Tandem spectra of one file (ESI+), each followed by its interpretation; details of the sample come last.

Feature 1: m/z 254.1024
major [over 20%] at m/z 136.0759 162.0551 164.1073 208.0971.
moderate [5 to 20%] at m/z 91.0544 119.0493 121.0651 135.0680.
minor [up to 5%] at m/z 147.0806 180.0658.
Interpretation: Ion C12H16NO5+, likely [M+H]+ of C12H15NO5; structure open. Class: Carboxylic acids and derivatives. (p = 0.97). Observed at 2.4 min.
Chance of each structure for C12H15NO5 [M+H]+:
- N-Lactoyl-tyrosine (N-Lac-Tyr), CC(O)C(=O)NC(Cc1ccc(O)cc1)C(=O)O, p=0.14
- none of these, p=0.86
Peak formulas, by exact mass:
- 208.0971 = C11H14NO3+ (CH2O2 lost)
- 180.0658 = C9H10NO3+ (C3H6O2 lost)
- 164.1073 = C10H14NO+ (C2H2O4 lost)
- 162.0551 = C9H8NO2+ (C3H8O3 lost)
- 147.0806 = C10H11O+
- 136.0759 = C8H10NO+
- 121.0651 = C8H9O+
- 119.0493 = C8H7O+
- 91.0544 = C7H7+

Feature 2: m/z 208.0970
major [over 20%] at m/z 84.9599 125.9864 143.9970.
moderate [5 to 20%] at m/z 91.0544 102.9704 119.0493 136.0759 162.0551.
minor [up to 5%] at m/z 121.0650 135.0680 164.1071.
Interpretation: The ion is C11H14NO3+. May be an in-source fragment. Much of the strong signal is not assigned to this ion. Observed at 2.4 min.

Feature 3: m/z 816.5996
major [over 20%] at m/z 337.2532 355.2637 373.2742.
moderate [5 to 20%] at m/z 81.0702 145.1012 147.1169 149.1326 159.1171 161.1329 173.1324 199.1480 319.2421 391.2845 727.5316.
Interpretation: [M+NH4]+ of C48H78O9; a weak lead is CC(CCC(=O)OC1CCC2(C)C(C1)CC(O)C1C2CC(O)C2(C)C(C(C)CCC(=O)O)CCC12)C1CCC2C3C(O)CC4CC(O)CCC4(C)C3CC(O)C12C or something close to it. Class: Steroids and steroid derivatives. (p = 0.52). Observed at 7.1 min.
Chance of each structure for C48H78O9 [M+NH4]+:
- CC(CCC(=O)OC1CCC2(C)C(C1)CC(O)C1C2CC(O)C2(C)C(C(C)CCC(=O)O)CCC12)C1CCC2C3C(O)CC4CC(O)CCC4(C)C3CC(O)C12C, p=0.29
- CC(CCC(=O)OC(=O)CCC(C)C1CCC2C3C(O)CC4CC(O)CCC4(C)C3CC(O)C12C)C1CCC2C3C(O)CC4CC(O)CCC4(C)C3CC(O)C12C, p=0.09
- CC(CCC(=O)O)C1CCC2C3C(O)CC4CCCC(C5CC(O)CC6CC(O)C7C8CCC(C(C)CCC(=O)O)C8(C)C(O)CC7C65C)C4(C)C3CC(O)C12C, p=0.04
- none of these, p=0.58
Peak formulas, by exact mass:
- 727.5316 = C48H71O5+ (H11NO4 lost)
- 391.2845 = C24H39O4+
- 373.2742 = C24H37O3+
- 355.2637 = C24H35O2+
- 337.2532 = C24H33O+
- 319.2421 = C24H31+
- 199.1480 = C15H19+
- 173.1324 = C13H17+
- 161.1329 = C12H17+
- 159.1171 = C12H15+
- 149.1326 = C11H17+
- 147.1169 = C11H15+
- 145.1012 = C11H13+
- 81.0702 = C6H9+

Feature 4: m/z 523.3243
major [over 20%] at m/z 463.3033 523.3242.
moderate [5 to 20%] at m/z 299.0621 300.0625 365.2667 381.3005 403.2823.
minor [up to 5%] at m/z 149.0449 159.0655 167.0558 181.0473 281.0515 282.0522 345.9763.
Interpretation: Mass differences fit C2H4O2 to 463.3033. By mass alone: 159.0655 C7H11O4+, 149.0449 C5H9O5+. Observed at 7.7 min.

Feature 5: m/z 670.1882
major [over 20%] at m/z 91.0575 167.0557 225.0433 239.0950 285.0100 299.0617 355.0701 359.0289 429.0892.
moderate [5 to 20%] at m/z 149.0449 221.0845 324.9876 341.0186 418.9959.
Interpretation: Reads as siloxane background ion. (p = 0.95). Observed at 7.7 min.

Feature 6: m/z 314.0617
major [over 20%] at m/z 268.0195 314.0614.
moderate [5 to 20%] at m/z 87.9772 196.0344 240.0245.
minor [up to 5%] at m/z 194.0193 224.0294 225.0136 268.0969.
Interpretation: Formula candidates: C7H18NNaO9P+, score 0.48. Mass differences fit C2H6O to 268.0195. Observed at 2.2 min.

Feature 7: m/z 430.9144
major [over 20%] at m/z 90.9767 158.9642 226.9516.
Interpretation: Likely salt cluster ion: C6H6O12Na7+. (p = 0.84). Observed at 8.4 min.

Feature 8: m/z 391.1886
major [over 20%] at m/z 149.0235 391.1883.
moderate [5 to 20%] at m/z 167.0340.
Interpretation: Ion C23H28NaO4+, likely [M+Na]+ of C23H28O4; structure open. Another ion of the same compound would help confirm this. (p = 0.75). Observed at 7.2 min.
Peak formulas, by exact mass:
- 391.1883 = C23H28NaO4+ (precursor)
- 167.0340 = C8H7O4+
- 149.0235 = C8H5O3+

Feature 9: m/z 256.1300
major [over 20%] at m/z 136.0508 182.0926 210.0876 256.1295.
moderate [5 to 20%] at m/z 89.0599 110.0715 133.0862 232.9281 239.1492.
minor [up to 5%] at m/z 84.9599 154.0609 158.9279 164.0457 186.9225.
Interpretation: Ion formula probably C11H18N3O4+. (p = 0.60). Observed at 2.0 min.
Chance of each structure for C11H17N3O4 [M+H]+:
- CCOC(=O)NC(Cc1cnc[nH]1)C(=O)OCC (in silico), p=0.15
- none of these, p=0.85
Peak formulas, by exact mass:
- 256.1295 = C11H18N3O4+ (precursor)
- 210.0876 = C9H12N3O3+ (C2H6O lost)
- 182.0926 = C8H12N3O2+ (C3H6O2 lost)
- 136.0508 = C6H6N3O+
- 133.0862 = C6H13O3+
- 110.0715 = C5H8N3+
- 89.0599 = C4H9O2+

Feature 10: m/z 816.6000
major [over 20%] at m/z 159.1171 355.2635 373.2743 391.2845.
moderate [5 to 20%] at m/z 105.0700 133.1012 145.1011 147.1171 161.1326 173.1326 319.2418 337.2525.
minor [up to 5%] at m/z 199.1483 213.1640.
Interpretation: [M+NH4]+ of C48H78O9; a weak lead is CC(CCC(=O)OC1CCC2(C)C(C1)CC(O)C1C2CC(O)C2(C)C(C(C)CCC(=O)O)CCC12)C1CCC2C3C(O)CC4CC(O)CCC4(C)C3CC(O)C12C or something close to it. Class: Steroids and steroid derivatives. (p = 0.52). Observed at 6.1 min.
Chance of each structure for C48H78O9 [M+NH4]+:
- CC(CCC(=O)OC1CCC2(C)C(C1)CC(O)C1C2CC(O)C2(C)C(C(C)CCC(=O)O)CCC12)C1CCC2C3C(O)CC4CC(O)CCC4(C)C3CC(O)C12C, p=0.29
- CC(CCC(=O)OC(=O)CCC(C)C1CCC2C3C(O)CC4CC(O)CCC4(C)C3CC(O)C12C)C1CCC2C3C(O)CC4CC(O)CCC4(C)C3CC(O)C12C, p=0.09
- CC(CCC(=O)O)C1CCC2C3C(O)CC4CCCC(C5CC(O)CC6CC(O)C7C8CCC(C(C)CCC(=O)O)C8(C)C(O)CC7C65C)C4(C)C3CC(O)C12C, p=0.04
- none of these, p=0.58
Peak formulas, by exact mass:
- 391.2845 = C24H39O4+
- 373.2743 = C24H37O3+
- 355.2635 = C24H35O2+
- 337.2525 = C24H33O+
- 319.2418 = C24H31+
- 213.1640 = C16H21+
- 199.1483 = C15H19+
- 173.1326 = C13H17+
- 161.1326 = C12H17+
- 159.1171 = C12H15+
- 147.1171 = C11H15+
- 145.1011 = C11H13+
- 133.1012 = C10H13+
- 105.0700 = C8H9+

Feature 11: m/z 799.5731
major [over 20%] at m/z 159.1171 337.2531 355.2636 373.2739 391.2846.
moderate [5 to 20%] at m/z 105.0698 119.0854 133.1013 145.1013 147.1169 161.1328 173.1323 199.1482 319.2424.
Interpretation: Ion formula probably C48H79O9+. Another ion of the same compound would help confirm this. (p = 0.90). Observed at 6.1 min.
Peak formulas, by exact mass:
- 391.2846 = C24H39O4+
- 373.2739 = C24H37O3+
- 355.2636 = C24H35O2+
- 337.2531 = C24H33O+
- 319.2424 = C24H31+
- 199.1482 = C15H19+
- 173.1323 = C13H17+
- 161.1328 = C12H17+
- 159.1171 = C12H15+
- 147.1169 = C11H15+
- 145.1013 = C11H13+
- 133.1013 = C10H13+
- 119.0854 = C9H11+
- 105.0698 = C8H9+

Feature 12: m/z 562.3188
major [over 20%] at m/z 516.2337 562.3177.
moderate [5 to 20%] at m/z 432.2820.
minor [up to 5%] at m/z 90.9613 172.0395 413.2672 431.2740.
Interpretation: Ion C29H49NNaO6S+, likely [M+Na]+ of C29H49NO6S; structure open. Observed at 4.1 min.

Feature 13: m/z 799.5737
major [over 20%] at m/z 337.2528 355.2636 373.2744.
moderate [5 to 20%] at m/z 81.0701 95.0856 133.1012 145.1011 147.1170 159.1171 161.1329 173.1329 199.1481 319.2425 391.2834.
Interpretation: Ion formula probably C48H79O9+. Another ion of the same compound would help confirm this. (p = 0.90). Observed at 7.1 min.
Peak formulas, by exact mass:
- 373.2744 = C24H37O3+
- 355.2636 = C24H35O2+
- 337.2528 = C24H33O+
- 319.2425 = C24H31+
- 199.1481 = C15H19+
- 173.1329 = C13H17+
- 161.1329 = C12H17+
- 159.1171 = C12H15+
- 147.1170 = C11H15+
- 145.1011 = C11H13+
- 133.1012 = C10H13+
- 95.0856 = C7H11+
- 81.0701 = C6H9+

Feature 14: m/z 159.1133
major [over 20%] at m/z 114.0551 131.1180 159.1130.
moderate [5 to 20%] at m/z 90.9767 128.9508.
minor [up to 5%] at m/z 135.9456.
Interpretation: Ion C7H15N2O2+, likely [M+H]+ of C7H14N2O2; structure open. (p = 0.81). Observed at 2.0 min.
Peak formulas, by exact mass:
- 159.1130 = C7H15N2O2+ (precursor)
- 131.1180 = C6H15N2O+ (CO lost)
- 114.0551 = C5H8NO2+ (C2H7N lost)

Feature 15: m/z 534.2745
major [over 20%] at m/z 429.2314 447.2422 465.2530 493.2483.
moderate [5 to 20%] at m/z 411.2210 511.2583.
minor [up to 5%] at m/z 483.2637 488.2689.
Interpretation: Formula candidates: C25H44NO9S+, score 0.67. If C25H44NO9S+: fragments: 493.2483 C23H41O9S+, 465.2530 C22H41O8S+, 447.2422 C22H39O7S+, 429.2314 C22H37O6S+, 411.2210 C22H35O5S+. Observed at 4.1 min.

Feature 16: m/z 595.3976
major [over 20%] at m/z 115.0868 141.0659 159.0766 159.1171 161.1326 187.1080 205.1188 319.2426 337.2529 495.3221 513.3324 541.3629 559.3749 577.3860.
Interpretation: Ion C32H55N2O8+, likely [M+H]+ of C32H54N2O8; structure open. Class: Steroids and steroid derivatives. (p = 0.79). Observed at 3.8 min.
Peak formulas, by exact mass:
- 577.3860 = C32H53N2O7+ (H2O lost)
- 559.3749 = C32H51N2O6+ (2 H2O lost)
- 541.3629 = C32H49N2O5+ (3 H2O lost)
- 513.3324 = C30H45N2O5+ (C2H10O3 lost)
- 495.3221 = C30H43N2O4+
- 319.2426 = C24H31+
- 205.1188 = C8H17N2O4+
- 187.1080 = C8H15N2O3+
- 161.1326 = C12H17+
- 159.1171 = C12H15+
- 159.0766 = C6H11N2O3+
- 141.0659 = C6H9N2O2+
- 115.0868 = C5H11N2O+

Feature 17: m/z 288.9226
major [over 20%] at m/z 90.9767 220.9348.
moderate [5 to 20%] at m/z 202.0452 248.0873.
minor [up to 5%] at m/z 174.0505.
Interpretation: Reads as inorganic or metal-containing ion. (p = 0.65). Observed at 3.0 min.

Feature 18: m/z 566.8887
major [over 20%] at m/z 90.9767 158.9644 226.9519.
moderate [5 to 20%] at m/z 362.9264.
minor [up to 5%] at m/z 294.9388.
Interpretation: Reads as inorganic or metal-containing ion. (p = 0.80). Observed at 8.2 min.

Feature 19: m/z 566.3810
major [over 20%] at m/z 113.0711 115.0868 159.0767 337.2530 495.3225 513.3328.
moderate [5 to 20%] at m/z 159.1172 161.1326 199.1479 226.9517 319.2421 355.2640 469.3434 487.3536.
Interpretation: [M+H]+ of C30H51N3O7; probably Citrulline-CA, CC(CCC(=O)NC(CCCNC(N)=O)C(=O)O)C1CCC2C3C(O)CC4CC(O)CCC4(C)C3CC(O)C12C or a near isomer. Class: Steroids and steroid derivatives. (p = 0.81). Observed at 3.1 min.
Peak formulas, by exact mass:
- 513.3328 = C30H45N2O5+ (2 H2O + NH3 lost)
- 495.3225 = C30H43N2O4+ (H9NO3 lost)
- 487.3536 = C29H47N2O4+ (CH5NO3 lost)
- 469.3434 = C29H45N2O3+ (CH7NO4 lost)
- 355.2640 = C24H35O2+
- 199.1479 = C15H19+
- 161.1326 = C12H17+
- 159.1172 = C12H15+
- 159.0767 = C6H11N2O3+
- 115.0868 = C5H11N2O+
- 113.0711 = C5H9N2O+

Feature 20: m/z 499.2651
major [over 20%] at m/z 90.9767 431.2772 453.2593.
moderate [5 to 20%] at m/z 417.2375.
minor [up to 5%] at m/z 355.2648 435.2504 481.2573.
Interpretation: Mass differences fit CH2O2 to 453.2593. Observed at 4.1 min.

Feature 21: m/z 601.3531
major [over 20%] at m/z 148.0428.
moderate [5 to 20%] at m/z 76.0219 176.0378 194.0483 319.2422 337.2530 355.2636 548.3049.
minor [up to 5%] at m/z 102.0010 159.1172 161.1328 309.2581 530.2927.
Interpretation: Formula candidates: C30H53N2O8S+, score 0.13. Observed at 4.9 min.

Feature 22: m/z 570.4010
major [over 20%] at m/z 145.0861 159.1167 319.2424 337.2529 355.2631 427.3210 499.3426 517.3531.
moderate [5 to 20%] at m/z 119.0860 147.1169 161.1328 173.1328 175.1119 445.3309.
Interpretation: Ion formula probably C31H56NO8+. (p = 0.54). Observed at 6.1 min.
Peak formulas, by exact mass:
- 517.3531 = C31H49O6+ (2 H2O + NH3 lost)
- 499.3426 = C31H47O5+ (H9NO3 lost)
- 445.3309 = C28H45O4+
- 427.3210 = C28H43O3+
- 175.1119 = C12H15O+
- 173.1328 = C13H17+
- 161.1328 = C12H17+
- 159.1167 = C12H15+
- 147.1169 = C11H15+
- 145.0861 = C7H13O3+
- 119.0860 = C9H11+

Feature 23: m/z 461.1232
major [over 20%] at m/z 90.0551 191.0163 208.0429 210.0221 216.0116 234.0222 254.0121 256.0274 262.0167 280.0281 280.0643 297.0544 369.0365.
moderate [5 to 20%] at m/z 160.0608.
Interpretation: Formula candidates: C18H25N2O10S+, score 0.85. The first would be C18H24N2O10S as [M+H]+. If C18H25N2O10S+: fragment formulas: 297.0544 C12H13N2O5S+, 280.0643 C13H14NO4S+, 280.0281 C12H10NO5S+, 256.0274 C10H10NO5S+, 254.0121 C10H8NO5S+, 234.0222 C11H8NO3S+, 216.0116 C11H6NO2S+, 210.0221 C9H8NO3S+, 208.0429 C10H10NO2S+, 191.0163 C10H7O2S+, 160.0608 C6H10NO4+, 90.0551 C3H8NO2+. Observed at 2.5 min.

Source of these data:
Instrument: Q Exactive
Study design: Synthetic mixtures of conjugated bile acids were made by coupling eight bile acids with 22 amino acids. MS/MS spectra were acquired as reference standards for reverse metabolomics searches of public data.
Sample: material: synthetic conjugated bile acid mixture (bile acids CA, CDCA, DCA, HDCA, UDCA, aMCA, bMCA, gMCA with amino acids); method: Q Exactive, positive mode LC-MS/MS; run type: standard
Project: Synthetic Conjugated Bile Acid Mixtures qexactive
Accession: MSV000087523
